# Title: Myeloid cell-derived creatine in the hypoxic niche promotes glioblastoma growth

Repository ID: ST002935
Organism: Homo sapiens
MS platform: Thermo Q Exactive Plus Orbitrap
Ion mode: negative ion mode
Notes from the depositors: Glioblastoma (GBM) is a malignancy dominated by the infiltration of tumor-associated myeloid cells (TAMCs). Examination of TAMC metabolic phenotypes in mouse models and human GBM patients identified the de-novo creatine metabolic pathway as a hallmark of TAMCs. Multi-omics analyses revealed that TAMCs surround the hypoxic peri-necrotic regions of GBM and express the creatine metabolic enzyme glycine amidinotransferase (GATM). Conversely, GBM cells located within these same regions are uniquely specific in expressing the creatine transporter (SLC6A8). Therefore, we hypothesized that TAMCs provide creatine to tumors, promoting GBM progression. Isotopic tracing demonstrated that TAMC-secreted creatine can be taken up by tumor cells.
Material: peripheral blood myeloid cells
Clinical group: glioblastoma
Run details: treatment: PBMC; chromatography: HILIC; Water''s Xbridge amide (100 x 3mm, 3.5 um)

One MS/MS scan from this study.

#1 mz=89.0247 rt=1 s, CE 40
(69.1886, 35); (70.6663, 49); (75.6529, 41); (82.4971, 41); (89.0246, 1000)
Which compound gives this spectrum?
Tentative composition C3H5O3-. A better scan would help confirm this.
